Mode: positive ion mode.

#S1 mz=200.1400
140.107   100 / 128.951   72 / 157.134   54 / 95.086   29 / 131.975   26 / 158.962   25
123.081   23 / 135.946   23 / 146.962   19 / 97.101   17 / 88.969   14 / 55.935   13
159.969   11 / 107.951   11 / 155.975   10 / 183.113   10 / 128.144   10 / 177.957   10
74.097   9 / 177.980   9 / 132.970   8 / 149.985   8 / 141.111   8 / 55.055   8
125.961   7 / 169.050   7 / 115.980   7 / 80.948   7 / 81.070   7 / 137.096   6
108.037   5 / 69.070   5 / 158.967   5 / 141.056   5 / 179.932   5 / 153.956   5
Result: Ion formula probably C9H18N3O2+. Retention 41 s.

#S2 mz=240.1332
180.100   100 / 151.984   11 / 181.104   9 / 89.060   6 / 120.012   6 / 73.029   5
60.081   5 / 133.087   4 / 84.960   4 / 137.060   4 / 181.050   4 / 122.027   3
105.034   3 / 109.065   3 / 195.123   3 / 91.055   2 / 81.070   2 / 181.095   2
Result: Low-mass fragments fit 89.060 C4H9O2+, 73.029 C3H5O2+, 60.081 C3H10N+. Retention 40 s.

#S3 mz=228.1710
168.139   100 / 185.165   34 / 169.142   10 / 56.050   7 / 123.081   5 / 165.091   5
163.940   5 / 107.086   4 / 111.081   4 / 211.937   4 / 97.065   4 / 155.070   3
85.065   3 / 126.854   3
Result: Ion formula probably C11H22N3O2+. This ion alone may not settle the call. Confidence 0.77. Retention 148 s.
Peaks:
56.050 C3H6N+
107.086 C8H11+
111.081 C7H11O+
123.081 C8H11O+
168.139 C10H18NO+ (CH4N2O lost)
185.165 C10H21N2O+ (HNCO lost)

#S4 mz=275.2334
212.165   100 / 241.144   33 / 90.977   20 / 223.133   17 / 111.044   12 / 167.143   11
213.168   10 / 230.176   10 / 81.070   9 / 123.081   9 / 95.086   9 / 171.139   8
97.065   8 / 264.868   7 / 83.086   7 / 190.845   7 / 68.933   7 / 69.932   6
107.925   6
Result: Low-mass fragments fit 171.139 C10H19O2+, 167.143 C11H19O+, 97.065 C6H9O+, 95.086 C7H11+, 83.086 C6H11+, 81.070 C6H9+. Retention 213 s.

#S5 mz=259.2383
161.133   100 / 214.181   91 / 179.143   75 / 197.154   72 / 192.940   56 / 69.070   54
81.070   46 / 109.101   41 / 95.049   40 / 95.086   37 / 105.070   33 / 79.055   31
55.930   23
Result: Ion formula probably C14H31N2O2+. This ion alone may not settle the call. Confidence 0.60. Retention 229 s.
Peaks:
69.070 C5H9+
79.055 C6H7+
81.070 C6H9+
95.049 C6H7O+
95.086 C7H11+
105.070 C8H9+
109.101 C8H13+
214.181 C12H24NO2+ (C2H7N lost)

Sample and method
Organism: Homo sapiens
Instrument: Q Exactive
Sample: material: serum
Data set: U19 T1000 Serum Untargeted Metabolomics
Accession: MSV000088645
